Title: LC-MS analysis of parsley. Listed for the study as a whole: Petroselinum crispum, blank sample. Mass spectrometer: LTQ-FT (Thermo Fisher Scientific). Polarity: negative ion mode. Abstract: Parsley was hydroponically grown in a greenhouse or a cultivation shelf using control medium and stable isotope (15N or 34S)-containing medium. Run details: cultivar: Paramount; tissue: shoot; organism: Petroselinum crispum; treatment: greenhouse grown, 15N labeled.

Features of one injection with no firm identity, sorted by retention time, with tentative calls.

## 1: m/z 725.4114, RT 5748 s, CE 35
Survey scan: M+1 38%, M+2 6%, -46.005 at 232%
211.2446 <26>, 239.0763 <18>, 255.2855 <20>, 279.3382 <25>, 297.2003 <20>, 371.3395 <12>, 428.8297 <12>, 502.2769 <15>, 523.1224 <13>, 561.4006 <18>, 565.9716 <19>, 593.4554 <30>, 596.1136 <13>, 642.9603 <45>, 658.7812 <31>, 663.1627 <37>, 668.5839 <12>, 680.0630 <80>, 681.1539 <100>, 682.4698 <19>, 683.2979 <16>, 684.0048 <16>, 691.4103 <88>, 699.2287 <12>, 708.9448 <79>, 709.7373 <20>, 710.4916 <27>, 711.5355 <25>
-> Best ion formula, uncertain: C38H61O13-. Some main peaks are unassigned, so the spectrum may be mixed.

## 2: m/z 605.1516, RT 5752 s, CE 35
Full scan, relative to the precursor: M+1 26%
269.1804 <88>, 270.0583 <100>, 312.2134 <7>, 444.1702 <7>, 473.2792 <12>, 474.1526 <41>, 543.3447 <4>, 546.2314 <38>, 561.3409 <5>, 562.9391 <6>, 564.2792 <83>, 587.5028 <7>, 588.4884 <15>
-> Best ion formula, uncertain: C28H29O15-. Some main peaks are unassigned, so the spectrum may be mixed.

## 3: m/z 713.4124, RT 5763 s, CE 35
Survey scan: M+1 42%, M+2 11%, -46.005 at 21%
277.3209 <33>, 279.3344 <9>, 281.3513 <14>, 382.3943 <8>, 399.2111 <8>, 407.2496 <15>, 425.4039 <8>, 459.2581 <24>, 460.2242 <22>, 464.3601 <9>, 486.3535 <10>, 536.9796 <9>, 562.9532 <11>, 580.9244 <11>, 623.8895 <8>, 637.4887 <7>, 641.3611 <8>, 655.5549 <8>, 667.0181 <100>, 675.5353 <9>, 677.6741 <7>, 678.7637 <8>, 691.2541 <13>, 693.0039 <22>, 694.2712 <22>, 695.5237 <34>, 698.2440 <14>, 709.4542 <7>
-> Best ion formula, uncertain: C37H61O13-. A better scan would help confirm this. Some main peaks are unassigned, so the spectrum may be mixed.

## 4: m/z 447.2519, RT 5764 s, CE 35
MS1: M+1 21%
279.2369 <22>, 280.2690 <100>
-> Best ion formula, uncertain: C22H40O7P-. A better scan would help confirm this. Some main peaks are unassigned, so the spectrum may be mixed.

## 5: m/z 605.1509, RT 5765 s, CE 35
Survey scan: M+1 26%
269.0657 <100> = C12H13O7-, 311.0580 <4>, 443.0638 <5> = C21H15O11-, 473.1439 <34> = C24H25O10-, 545.2339 <30>, 563.0945 <69>, 587.2990 <7>
-> Best ion formula, uncertain: C28H29O15-.

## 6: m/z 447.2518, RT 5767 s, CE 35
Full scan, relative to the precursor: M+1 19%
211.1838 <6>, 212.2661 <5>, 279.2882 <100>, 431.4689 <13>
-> Best ion formula, uncertain: C22H40O7P-. A better scan would help confirm this.

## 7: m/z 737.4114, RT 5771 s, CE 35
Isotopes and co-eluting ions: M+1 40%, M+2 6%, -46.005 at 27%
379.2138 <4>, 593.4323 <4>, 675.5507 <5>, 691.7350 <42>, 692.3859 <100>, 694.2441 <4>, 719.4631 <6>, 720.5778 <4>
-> Best ion formula, uncertain: C39H61O13-. This ion alone may not settle the call. Some main peaks are unassigned, so the spectrum may be mixed.

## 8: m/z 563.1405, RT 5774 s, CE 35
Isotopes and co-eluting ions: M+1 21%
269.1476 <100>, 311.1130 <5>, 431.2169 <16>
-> Best ion formula, uncertain: C26H27O14-. A better scan would help confirm this. Some main peaks are unassigned, so the spectrum may be mixed.

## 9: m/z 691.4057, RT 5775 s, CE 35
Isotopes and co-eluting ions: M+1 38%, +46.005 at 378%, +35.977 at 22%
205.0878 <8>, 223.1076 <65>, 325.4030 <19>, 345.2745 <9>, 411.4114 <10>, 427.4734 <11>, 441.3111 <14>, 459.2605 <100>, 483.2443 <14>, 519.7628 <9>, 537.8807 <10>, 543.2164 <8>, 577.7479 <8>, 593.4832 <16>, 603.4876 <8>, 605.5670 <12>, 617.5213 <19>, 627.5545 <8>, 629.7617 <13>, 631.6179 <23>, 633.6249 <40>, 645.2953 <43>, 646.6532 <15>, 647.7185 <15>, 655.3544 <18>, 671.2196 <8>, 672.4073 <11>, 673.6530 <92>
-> Best ion formula, uncertain: C38H59O11-. Some main peaks are unassigned, so the spectrum may be mixed.

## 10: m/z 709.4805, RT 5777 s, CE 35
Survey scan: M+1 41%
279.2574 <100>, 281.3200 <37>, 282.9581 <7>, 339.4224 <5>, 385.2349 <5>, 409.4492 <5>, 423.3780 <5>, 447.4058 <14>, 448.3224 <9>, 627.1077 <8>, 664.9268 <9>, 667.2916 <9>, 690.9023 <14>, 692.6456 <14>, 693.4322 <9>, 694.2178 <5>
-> Best ion formula, uncertain: C40H70O8P-. A better scan would help confirm this. Some main peaks are unassigned, so the spectrum may be mixed.

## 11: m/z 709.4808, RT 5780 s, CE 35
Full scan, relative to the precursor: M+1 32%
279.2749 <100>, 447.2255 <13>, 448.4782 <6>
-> Best ion formula, uncertain: C40H70O8P-. A better scan would help confirm this. Some main peaks are unassigned, so the spectrum may be mixed.

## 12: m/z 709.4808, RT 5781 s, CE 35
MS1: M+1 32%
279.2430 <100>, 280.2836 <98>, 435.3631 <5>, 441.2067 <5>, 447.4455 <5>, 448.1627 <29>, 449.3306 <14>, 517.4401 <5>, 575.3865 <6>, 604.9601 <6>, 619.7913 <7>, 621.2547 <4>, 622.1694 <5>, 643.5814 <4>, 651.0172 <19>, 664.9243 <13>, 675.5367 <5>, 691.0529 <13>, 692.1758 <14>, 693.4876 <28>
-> Best ion formula, uncertain: C40H70O8P-. A better scan would help confirm this. Some main peaks are unassigned, so the spectrum may be mixed.

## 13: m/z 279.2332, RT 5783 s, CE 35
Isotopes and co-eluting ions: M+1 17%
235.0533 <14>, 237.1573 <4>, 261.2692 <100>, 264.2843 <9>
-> Best ion formula, uncertain: C18H31O2-. Some main peaks are unassigned, so the spectrum may be mixed.

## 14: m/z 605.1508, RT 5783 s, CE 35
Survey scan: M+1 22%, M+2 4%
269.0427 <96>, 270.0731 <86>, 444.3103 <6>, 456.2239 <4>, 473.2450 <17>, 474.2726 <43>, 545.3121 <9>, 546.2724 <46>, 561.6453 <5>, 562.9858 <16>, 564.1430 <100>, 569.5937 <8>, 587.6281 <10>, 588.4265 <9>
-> Best ion formula, uncertain: C28H29O15-. Some main peaks are unassigned, so the spectrum may be mixed.

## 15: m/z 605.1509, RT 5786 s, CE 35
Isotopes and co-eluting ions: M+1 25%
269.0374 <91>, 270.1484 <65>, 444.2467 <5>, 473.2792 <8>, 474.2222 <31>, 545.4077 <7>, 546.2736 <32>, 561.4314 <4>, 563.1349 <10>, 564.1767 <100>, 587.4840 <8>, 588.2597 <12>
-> Best ion formula, uncertain: C28H29O15-. Some main peaks are unassigned, so the spectrum may be mixed.
